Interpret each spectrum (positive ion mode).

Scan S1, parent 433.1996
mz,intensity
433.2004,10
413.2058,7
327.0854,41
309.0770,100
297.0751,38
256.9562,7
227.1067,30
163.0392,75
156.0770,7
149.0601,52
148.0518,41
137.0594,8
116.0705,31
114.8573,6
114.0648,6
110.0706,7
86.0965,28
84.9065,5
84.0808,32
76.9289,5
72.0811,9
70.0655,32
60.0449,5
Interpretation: Fragments with one fitting formula: 116.0705 C5H10NO2+, 110.0706 C5H8N3+, 86.0965 C5H12N+, 84.0808 C5H10N+, 72.0811 C4H10N+, 70.0655 C4H8N+, 60.0449 C2H6NO+. No formula scored well. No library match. Eluted at 1.5 min.

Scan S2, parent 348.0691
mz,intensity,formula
348.0694,4,C10H15N5O7P+ precursor
332.1123,3,
331.1284,13,
303.1808,11,
301.1176,1,
288.1693,4,
276.1223,1,
258.1117,3,
229.0979,2,
188.0700,1,
184.0752,1,
166.0611,3,
156.0785,3,
144.0808,2,
137.0664,4,
136.0618,100,C5H6N5+
130.0858,3,
123.0439,1,
116.0706,4,
114.0662,44,C4H8N3O+
110.0714,3,
107.0491,4,
97.0285,5,C5H5O2+
86.0967,4,
85.0396,2,
84.0809,9,C5H10N+
72.0810,2,
70.0655,6,C4H8N+
Interpretation: Likely adenosine 5'-monophosphate, Nc1ncnc2c1ncn2C1OC(COP(=O)(O)O)C(O)C1O or a close isomer (C10H14N5O7P, [M+H]+). Confidence 0.88. Eluted at 1.7 min.
Structure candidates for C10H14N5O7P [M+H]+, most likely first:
adenosine 5'-monophosphate, Nc1ncnc2c1ncn2C1OC(COP(=O)(O)O)C(O)C1O (0.48)
2'-Adenylic acid, Nc1ncnc2c1ncn2C1OC(CO)C(O)C1OP(=O)(O)O (0.11)
3'-AMP, Nc1ncnc2c1ncn2C1OC(CO)C(OP(=O)(O)O)C1O (0.08)
9-(5-O-phosphono-ribofuranosyl)-9H-purin-2-amine, Nc1ncc2ncn(C3OC(COP(=O)(O)O)C(O)C3O)c2n1 (0.04)
7-(5-O-phosphono-ribofuranosyl)-7H-purin-2-amine, N=c1nc2ncn(C3OC(COP(=O)(O)O)C(O)C3O)c2c[nH]1 (0.04)
something else (0.25)

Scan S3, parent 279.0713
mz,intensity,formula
279.0711,62,C11H11N4O5+ precursor
261.1226,3,
261.0616,15,C11H9N4O4+ (H2O lost)
260.1632,6,
246.1232,3,
245.1384,4,
234.0705,13,
233.0670,100,C10H9N4O3+ (CH2O2 lost)
221.1284,16,
209.0376,4,
208.0354,28,C8H6N3O4+ (C3H5NO lost)
205.0717,8,C9H9N4O2+ (C2H2O3 lost)
203.1180,3,
180.0403,28,C7H6N3O3+ (C4H5NO2 lost)
178.0315,2,
164.0454,28,C7H6N3O2+ (C4H5NO3 lost)
151.0861,3,
149.0232,4,C8H5O3+ (C3H6N4O2 lost)
132.0803,4,C9H10N+ (C2HN3O5 lost)
132.0654,2,
120.0809,8,C8H10N+ (C3HN3O5 lost)
110.0711,3,
101.0595,3,
86.0963,5,
84.0810,14,
72.0808,4,
70.0654,7,
56.0499,4,C3H6N+
Interpretation: C11H11N4O5+; most likely C11H10N4O5 as [M+H]+. No structure assigned. Class: Carboxylic acids and derivatives. Confidence 0.79. Eluted at 1.7 min.
Structure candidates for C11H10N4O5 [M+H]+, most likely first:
CC(NC(=O)c1ccc2c(=O)[nH]c(=O)[nH]c2n1)C(=O)O (in silico) (0.13)
something else (0.87)

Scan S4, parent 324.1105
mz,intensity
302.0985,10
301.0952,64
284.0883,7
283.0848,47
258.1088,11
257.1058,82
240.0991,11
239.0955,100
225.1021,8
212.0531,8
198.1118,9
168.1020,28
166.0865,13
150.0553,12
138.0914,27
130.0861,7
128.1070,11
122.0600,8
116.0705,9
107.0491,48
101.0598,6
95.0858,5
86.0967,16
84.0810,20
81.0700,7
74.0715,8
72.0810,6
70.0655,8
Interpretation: Fragments with one fitting formula: 116.0705 C5H10NO2+, 101.0598 C5H9O2+, 95.0858 C7H11+, 86.0967 C5H12N+, 84.0810 C5H10N+, 81.0700 C6H9+, 74.0715 C2H8N3+, 72.0810 C4H10N+, 70.0655 C4H8N+. No formula scored well. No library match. Eluted at 2.2 min.

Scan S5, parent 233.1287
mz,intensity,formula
233.1290,6,C13H17N2O2+ precursor
217.1076,4,
216.1212,2,
215.1180,11,C13H15N2O+ (H2O lost)
191.1181,3,
175.0949,6,
174.0913,41,C11H12NO+ (C2H5NO lost)
173.1075,3,
173.0817,2,
172.0756,1,
157.0843,12,
156.0809,100,C11H10N+ (C2H7NO2 lost)
155.0707,2,
132.0807,4,
131.0685,9,
131.0492,2,
130.0651,94,C9H8N+ (C4H9NO2 lost)
129.0700,5,C10H9+ (C3H8N2O2 lost)
118.0651,3,
86.0966,1,
60.0449,3,
Interpretation: Tentatively N-acetyl-l-tryptophanol, CC(=O)NC(CO)Cc1c[nH]c2ccccc12 (C13H16N2O2, [M+H]+). Class: Indoles and derivatives. Confidence 0.62. Eluted at 2.3 min.
Structure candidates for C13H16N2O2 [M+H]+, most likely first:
N-acetyl-l-tryptophanol, CC(=O)NC(CO)Cc1c[nH]c2ccccc12 (0.62)
something else (0.38)

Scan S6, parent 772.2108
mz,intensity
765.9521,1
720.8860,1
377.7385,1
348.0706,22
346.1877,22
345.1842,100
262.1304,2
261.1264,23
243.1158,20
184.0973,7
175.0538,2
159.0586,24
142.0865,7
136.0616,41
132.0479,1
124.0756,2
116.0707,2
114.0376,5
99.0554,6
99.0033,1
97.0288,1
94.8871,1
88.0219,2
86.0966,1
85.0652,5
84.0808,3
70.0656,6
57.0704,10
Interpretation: Fragments with one fitting formula: 142.0865 C7H12NO2+, 99.0554 C4H7N2O+, 85.0652 C5H9O+, 70.0656 C4H8N+, 57.0704 C4H9+. No formula scored well. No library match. Eluted at 2.4 min.

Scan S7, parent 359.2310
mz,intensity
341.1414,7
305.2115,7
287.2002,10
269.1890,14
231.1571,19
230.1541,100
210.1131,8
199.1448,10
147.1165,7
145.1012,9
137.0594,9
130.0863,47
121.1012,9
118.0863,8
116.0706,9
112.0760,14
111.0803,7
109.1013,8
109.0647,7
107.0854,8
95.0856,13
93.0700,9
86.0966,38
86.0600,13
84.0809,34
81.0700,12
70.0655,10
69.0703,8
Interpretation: Fragments with one fitting formula: 147.1165 C11H15+, 145.1012 C11H13+, 118.0863 C5H12NO2+, 116.0706 C5H10NO2+, 112.0760 C6H10NO+, 109.1013 C8H13+, 107.0854 C8H11+, 95.0856 C7H11+, 93.0700 C7H9+, 86.0966 C5H12N+, 86.0600 C4H8NO+, 84.0809 C5H10N+, 81.0700 C6H9+, 70.0655 C4H8N+, 69.0703 C5H9+. Formula candidates: C21H31N2O3+ (95% of fragment height). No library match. Eluted at 2.5 min.

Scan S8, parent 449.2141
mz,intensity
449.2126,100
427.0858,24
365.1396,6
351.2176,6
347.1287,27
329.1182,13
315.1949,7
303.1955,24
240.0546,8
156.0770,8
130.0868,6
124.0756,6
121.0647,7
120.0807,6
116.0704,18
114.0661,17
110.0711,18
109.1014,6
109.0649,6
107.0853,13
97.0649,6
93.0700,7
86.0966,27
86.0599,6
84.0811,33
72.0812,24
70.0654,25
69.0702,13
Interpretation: Fragments with one fitting formula: 130.0868 C6H12NO2+, 120.0807 C8H10N+, 116.0704 C5H10NO2+, 114.0661 C4H8N3O+, 110.0711 C5H8N3+, 109.1014 C8H13+, 109.0649 C7H9O+, 107.0853 C8H11+, 97.0649 C6H9O+, 93.0700 C7H9+, 86.0966 C5H12N+, 86.0599 C4H8NO+, 84.0811 C5H10N+, 72.0812 C4H10N+, 70.0654 C4H8N+, 69.0702 C5H9+. No formula scored well. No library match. Eluted at 2.6 min.

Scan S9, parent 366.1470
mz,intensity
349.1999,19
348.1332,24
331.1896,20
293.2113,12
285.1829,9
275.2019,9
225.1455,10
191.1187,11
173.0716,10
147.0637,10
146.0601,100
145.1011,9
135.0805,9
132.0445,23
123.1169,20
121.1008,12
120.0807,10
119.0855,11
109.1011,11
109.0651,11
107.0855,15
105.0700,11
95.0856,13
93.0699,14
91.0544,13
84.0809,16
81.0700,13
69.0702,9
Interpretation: Fragments with one fitting formula: 145.1011 C11H13+, 135.0805 C9H11O+, 123.1169 C9H15+, 120.0807 C8H10N+, 119.0855 C9H11+, 109.1011 C8H13+, 109.0651 C7H9O+, 107.0855 C8H11+, 105.0700 C8H9+, 95.0856 C7H11+, 93.0699 C7H9+, 91.0544 C7H7+, 84.0809 C5H10N+, 81.0700 C6H9+, 69.0702 C5H9+. Formula candidates: C17H24N3O4S+ (79% of fragment height). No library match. Eluted at 2.7 min.

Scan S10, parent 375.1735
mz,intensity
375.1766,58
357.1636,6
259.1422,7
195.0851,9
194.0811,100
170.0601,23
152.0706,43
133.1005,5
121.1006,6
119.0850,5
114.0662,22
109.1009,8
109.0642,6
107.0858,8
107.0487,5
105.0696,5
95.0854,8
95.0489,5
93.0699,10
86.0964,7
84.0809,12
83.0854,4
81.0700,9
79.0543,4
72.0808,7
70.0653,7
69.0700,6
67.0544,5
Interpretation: Fragments with one fitting formula: 109.1009 C8H13+, 107.0858 C8H11+, 105.0696 C8H9+, 95.0854 C7H11+, 93.0699 C7H9+, 86.0964 C5H12N+, 84.0809 C5H10N+, 81.0700 C6H9+, 72.0808 C4H10N+, 70.0653 C4H8N+, 69.0700 C5H9+. No formula scored well. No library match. Eluted at 2.8 min.

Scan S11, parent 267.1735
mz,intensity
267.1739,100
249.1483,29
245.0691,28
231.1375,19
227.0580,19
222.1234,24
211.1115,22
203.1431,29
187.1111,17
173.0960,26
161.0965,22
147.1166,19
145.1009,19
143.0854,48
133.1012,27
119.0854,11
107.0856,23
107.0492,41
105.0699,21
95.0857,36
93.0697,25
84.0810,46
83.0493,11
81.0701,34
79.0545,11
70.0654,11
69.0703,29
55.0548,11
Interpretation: Precursor loses C4H8 to 211.1115. Fragments with one fitting formula: 147.1166 C11H15+, 145.1009 C11H13+, 143.0854 C11H11+, 119.0854 C9H11+, 107.0856 C8H11+, 107.0492 C7H7O+, 105.0699 C8H9+, 95.0857 C7H11+, 93.0697 C7H9+, 83.0493 C5H7O+, 81.0701 C6H9+, 79.0545 C6H7+, 69.0703 C5H9+, 55.0548 C4H7+. No formula scored well. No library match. Eluted at 2.8 min.

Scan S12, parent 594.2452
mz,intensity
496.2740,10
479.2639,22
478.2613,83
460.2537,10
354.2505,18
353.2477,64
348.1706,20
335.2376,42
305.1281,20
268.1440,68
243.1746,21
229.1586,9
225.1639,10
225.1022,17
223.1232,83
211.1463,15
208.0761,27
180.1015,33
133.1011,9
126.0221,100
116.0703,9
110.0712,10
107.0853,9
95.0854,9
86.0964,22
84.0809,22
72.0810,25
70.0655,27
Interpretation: Fragments with one fitting formula: 116.0703 C5H10NO2+, 110.0712 C5H8N3+, 107.0853 C8H11+, 95.0854 C7H11+, 86.0964 C5H12N+, 84.0809 C5H10N+, 72.0810 C4H10N+, 70.0655 C4H8N+. No formula scored well. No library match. Eluted at 2.9 min.

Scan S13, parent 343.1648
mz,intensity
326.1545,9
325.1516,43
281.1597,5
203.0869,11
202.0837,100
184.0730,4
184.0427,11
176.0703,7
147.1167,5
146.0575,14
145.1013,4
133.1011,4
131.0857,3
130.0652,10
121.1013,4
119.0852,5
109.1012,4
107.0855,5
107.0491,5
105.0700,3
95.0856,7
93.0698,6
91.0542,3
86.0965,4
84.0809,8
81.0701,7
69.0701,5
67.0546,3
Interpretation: Fragments with one fitting formula: 147.1167 C11H15+, 130.0652 C9H8N+, 107.0855 C8H11+, 95.0856 C7H11+, 93.0698 C7H9+, 84.0809 C5H10N+, 81.0701 C6H9+, 69.0701 C5H9+. No formula scored well. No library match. Eluted at 3.0 min.

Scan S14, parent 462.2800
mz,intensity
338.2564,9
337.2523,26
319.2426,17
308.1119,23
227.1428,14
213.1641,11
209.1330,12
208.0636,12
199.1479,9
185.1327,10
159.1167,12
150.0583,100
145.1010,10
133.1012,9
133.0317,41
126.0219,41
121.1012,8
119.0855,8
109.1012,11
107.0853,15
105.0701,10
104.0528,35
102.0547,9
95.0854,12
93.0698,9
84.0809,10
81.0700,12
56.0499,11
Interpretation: Fragments with one fitting formula: 159.1167 C12H15+, 145.1010 C11H13+, 119.0855 C9H11+, 109.1012 C8H13+, 107.0853 C8H11+, 105.0701 C8H9+, 102.0547 C4H8NO2+, 95.0854 C7H11+, 93.0698 C7H9+, 84.0809 C5H10N+, 81.0700 C6H9+, 56.0499 C3H6N+. Formula candidates: C23H45NO4PS+ (94% of fragment height). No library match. Eluted at 3.1 min.

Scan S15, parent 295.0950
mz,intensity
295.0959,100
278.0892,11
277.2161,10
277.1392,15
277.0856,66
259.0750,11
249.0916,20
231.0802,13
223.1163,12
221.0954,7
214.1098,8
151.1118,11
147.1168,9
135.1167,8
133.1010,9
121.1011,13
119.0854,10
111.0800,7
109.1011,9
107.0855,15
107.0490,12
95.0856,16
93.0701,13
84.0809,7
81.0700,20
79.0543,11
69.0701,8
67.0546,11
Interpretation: Precursor loses H2O to 277.0856, 2 H2O to 259.0750, CH2O2 + H2O to 231.0802, C2H2O3 to 221.0954. Fragments with one fitting formula: 151.1118 C10H15O+, 135.1167 C10H15+, 119.0854 C9H11+, 109.1011 C8H13+, 107.0855 C8H11+, 95.0856 C7H11+, 93.0701 C7H9+, 84.0809 C5H10N+, 81.0700 C6H9+, 79.0543 C6H7+, 69.0701 C5H9+, 67.0546 C5H7+. Formula candidates: C10H19N2O6S+ (86% of fragment height); C13H16ClN4O2+ (77% of fragment height). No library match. Eluted at 3.1 min.

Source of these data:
Source: Mus musculus
Mass spectrometer: Q Exactive
Preparation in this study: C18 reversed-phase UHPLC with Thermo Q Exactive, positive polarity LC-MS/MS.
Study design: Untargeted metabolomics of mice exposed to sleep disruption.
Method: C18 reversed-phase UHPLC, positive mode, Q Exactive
Treatment: sleep disruption (group not specified)
Strain: C57BL/6N
Dataset: ONR MouseStudy
Accession: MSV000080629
